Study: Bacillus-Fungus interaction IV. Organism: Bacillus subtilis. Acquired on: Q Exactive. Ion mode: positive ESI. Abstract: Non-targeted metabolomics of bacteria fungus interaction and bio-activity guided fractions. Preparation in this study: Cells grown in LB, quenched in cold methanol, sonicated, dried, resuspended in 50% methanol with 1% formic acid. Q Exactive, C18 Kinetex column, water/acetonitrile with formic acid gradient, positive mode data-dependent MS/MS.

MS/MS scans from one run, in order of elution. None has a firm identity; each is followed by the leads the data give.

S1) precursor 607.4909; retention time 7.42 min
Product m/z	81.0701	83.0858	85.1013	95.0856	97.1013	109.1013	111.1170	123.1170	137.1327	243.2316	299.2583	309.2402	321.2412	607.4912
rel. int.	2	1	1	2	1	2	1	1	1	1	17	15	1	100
ann	C6H9+	C6H11+	C6H13+	C7H11+	C7H13+	C8H13+	C8H15+	C9H15+	C10H17+	C15H31O2+	C18H35O3+	C17H34NaO3+	C18H34NaO3+	precursor
Which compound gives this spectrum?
Ion C35H68NaO6+, likely [M+Na]+ of C35H68O6; structure open.

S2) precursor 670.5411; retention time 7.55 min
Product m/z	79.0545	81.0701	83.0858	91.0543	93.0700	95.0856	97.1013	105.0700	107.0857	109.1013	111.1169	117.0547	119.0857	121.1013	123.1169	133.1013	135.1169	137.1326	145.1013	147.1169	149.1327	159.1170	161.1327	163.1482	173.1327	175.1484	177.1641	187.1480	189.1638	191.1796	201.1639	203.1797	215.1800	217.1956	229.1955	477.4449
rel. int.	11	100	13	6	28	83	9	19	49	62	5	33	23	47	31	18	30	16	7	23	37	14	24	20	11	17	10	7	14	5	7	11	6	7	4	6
ann	C6H7+	C6H9+	C6H11+	C7H7+	C7H9+	C7H11+	C7H13+	C8H9+	C8H11+	C8H13+	C8H15+	C5H9O3+	C9H11+	C9H13+	C9H15+	C10H13+	C10H15+	C10H17+	C11H13+	C11H15+	C11H17+	C12H15+	C12H17+	C12H19+	C13H17+	C13H19+	C13H21+	C14H19+	C14H21+	C14H23+	C15H21+	C15H23+	C16H23+	C16H25+	C17H25+	C35H57+
Best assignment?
Likely CC(=O)OCC(COCC=C(C)CCC=C(C)CCC=C(C)CCC=C(C)CCC=C(C)CCC=C(C)CCC=C(C)C)OC(C)=O (C42H68O5, [M+NH4]+). Class: Prenol lipids.
Possible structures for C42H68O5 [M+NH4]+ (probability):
  CC(=O)OCC(COCC=C(C)CCC=C(C)CCC=C(C)CCC=C(C)CCC=C(C)CCC=C(C)CCC=C(C)C)OC(C)=O (0.76)
  something else (0.24)

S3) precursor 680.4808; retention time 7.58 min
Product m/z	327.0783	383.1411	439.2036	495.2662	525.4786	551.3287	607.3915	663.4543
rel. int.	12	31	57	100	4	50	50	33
ann	C18H16O4P+	C22H24O4P+	C26H32O4P+	C30H40O4P+	-	C34H48O4P+	C38H56O4P+ loss of C4H11N	C42H64O4P+ loss of NH3
What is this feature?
Likely Tris(2,4-di-tert-butylphenyl)phosphate, CC(C)(C)c1ccc(OP(=O)(Oc2ccc(C(C)(C)C)cc2C(C)(C)C)Oc2ccc(C(C)(C)C)cc2C(C)(C)C)c(C(C)(C)C)c1 (C42H63O4P, [M+NH4]+). Class: Organic phosphoric acids and derivatives.
Possible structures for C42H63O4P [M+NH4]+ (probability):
  Tris(2,4-di-tert-butylphenyl)phosphate, CC(C)(C)c1ccc(OP(=O)(Oc2ccc(C(C)(C)C)cc2C(C)(C)C)Oc2ccc(C(C)(C)C)cc2C(C)(C)C)c(C(C)(C)C)c1 (0.84)
  something else (0.16)

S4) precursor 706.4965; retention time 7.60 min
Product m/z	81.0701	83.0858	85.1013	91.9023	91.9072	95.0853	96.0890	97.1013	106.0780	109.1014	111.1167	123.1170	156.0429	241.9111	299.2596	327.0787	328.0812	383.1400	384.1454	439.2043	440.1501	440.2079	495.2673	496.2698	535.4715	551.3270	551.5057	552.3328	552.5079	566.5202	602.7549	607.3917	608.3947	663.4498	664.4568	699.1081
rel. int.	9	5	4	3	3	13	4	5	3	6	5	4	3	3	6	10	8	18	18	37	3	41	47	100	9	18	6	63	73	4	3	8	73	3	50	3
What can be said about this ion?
Fragments with one fitting formula: 111.1167 C8H15+, 109.1014 C8H13+, 97.1013 C7H13+, 95.0853 C7H11+, 83.0858 C6H11+, 81.0701 C6H9+. No confident formula. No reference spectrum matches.

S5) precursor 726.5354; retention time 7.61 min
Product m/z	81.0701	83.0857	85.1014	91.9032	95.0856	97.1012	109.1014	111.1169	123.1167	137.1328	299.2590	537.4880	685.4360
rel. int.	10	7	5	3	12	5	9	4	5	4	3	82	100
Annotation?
Fragments with one fitting formula: 109.1014 C8H13+, 95.0856 C7H11+, 85.1014 C6H13+, 83.0857 C6H11+, 81.0701 C6H9+. No confident formula. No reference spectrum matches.

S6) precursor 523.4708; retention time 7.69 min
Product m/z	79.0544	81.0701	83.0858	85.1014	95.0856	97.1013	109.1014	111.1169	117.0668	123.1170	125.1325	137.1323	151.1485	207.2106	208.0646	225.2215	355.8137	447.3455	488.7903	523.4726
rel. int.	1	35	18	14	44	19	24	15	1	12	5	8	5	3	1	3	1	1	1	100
ann	-	C6H9+	C6H11+	C6H13+	C7H11+	C7H13+	C8H13+	C8H15+	-	C9H15+	C9H17+	C10H17+	C11H19+	C15H27+	-	C15H29O+	-	-	-	precursor
Annotation?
Best ion formula, uncertain: C33H63O4+.

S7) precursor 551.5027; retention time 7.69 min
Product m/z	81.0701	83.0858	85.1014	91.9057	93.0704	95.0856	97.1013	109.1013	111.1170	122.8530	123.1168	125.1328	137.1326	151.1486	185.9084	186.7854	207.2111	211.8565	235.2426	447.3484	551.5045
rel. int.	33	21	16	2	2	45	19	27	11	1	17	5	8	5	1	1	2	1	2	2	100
ann	C6H9+	C6H11+	C6H13+	-	-	C7H11+	C7H13+	C8H13+	C8H15+	-	C9H15+	C9H17+	C10H17+	C11H19+	-	-	C15H27+	-	C17H31+	-	precursor
Identity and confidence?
Best ion formula, uncertain: C35H67O4+. Class: Glycerolipids.

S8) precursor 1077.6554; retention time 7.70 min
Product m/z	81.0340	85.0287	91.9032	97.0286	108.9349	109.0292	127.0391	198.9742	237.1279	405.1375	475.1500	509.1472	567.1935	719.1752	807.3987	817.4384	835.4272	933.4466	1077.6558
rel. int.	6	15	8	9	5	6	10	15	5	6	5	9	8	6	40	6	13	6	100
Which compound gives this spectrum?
Fragments with one fitting formula: 127.0391 C6H7O3+, 109.0292 C6H5O2+, 97.0286 C5H5O2+, 85.0287 C4H5O2+, 81.0340 C5H5O+. No confident formula. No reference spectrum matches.

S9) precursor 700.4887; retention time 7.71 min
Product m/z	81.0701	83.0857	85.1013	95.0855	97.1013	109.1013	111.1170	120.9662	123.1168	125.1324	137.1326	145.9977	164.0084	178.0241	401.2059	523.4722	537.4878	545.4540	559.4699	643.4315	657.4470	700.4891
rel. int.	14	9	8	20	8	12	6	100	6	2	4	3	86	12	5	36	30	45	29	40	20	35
ann	C6H9+	C6H11+	C6H13+	C7H11+	C7H13+	C8H13+	C8H15+	-	C9H15+	-	-	-	C2H8NNaO4P+	C3H10NNaO4P+	C18H35NaO6P+	-	-	C33H62NaO4+	C34H64NaO4+	C33H65NaO8P+ loss of C3H7N	C34H67NaO8P+ loss of C2H5N	precursor
Which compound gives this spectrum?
The ion is C36H72NNaO8P+. Class: Glycerophospholipids.

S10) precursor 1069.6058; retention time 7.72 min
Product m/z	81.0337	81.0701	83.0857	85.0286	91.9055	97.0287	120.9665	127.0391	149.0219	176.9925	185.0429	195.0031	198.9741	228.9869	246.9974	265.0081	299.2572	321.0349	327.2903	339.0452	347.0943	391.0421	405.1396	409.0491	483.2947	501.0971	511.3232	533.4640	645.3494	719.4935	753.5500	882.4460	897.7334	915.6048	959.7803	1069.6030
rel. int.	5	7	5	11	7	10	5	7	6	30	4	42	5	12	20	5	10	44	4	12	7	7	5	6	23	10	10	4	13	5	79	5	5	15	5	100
ann	C5H5O+	C6H9+	C6H11+	C4H5O2+	-	C5H5O2+	-	C6H7O3+	C6H6NaO3+	C3H7NaO5P+	C6H10NaO5+	C3H9NaO6P+	-	C6H7NaO6P+	C6H9NaO7P+	C6H11NaO8P+	C18H35O3+	-	C20H39O3+	-	C12H20NaO10+	-	-	-	-	-	-	-	C32H53O13+	-	-	-	-	-	-	precursor
What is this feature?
Best ion formula, uncertain: C50H95NaO20P+.

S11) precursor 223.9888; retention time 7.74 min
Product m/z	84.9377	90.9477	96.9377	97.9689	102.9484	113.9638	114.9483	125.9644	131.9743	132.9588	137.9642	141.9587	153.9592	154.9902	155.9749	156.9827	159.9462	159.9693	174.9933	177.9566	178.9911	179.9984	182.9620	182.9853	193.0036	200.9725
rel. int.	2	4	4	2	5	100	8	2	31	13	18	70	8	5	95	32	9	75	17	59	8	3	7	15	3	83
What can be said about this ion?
Likely inorganic or metal-containing ion.

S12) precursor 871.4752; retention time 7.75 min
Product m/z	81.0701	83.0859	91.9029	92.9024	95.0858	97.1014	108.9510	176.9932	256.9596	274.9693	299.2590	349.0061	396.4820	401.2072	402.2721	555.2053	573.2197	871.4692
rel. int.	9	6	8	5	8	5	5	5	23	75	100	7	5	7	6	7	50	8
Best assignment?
Fragments with one fitting formula: 95.0858 C7H11+, 83.0859 C6H11+, 81.0701 C6H9+. No confident formula. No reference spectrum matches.

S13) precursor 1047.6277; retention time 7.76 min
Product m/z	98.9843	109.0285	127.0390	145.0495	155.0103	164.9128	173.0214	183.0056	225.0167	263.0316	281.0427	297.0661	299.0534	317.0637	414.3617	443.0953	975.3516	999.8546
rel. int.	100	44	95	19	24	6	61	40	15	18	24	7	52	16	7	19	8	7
ann	H4O4P+	C6H5O2+	C6H7O3+	C6H9O4+	C3H8O5P+	-	C3H10O6P+	C4H8O6P+	C6H10O7P+	C9H12O7P+	C9H14O8P+	-	C9H16O9P+	C9H18O10P+	-	C15H24O13P+	-	-
What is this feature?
Best ion formula, uncertain: C50H96O20P+.
Possible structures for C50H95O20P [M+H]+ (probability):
  CCCCCCCCCCCCCCCC(=O)OCC(COC1OC(COC2OC(COP(=O)(O)OCC(O)CO)C(O)C(O)C2O)C(O)C(O)C1O)OC(=O)CCCCCCCCCCCCCCC (0.24)
  something else (0.76)

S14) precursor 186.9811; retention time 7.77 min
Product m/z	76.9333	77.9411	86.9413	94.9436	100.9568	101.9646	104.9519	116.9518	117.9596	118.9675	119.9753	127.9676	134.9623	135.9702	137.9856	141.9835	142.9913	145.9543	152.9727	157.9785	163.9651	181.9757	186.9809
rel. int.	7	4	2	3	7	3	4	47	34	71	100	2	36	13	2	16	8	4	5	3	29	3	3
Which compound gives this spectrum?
Likely inorganic or metal-containing ion.

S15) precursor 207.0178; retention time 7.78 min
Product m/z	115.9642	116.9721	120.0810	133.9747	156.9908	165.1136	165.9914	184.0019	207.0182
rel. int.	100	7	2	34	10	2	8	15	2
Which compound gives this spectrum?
Likely inorganic or metal-containing ion. This scan alone may not settle the call.

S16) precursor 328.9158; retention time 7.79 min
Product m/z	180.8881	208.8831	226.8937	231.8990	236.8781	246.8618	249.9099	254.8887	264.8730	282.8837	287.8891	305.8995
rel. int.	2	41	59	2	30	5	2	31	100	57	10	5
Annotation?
Likely inorganic or metal-containing ion.
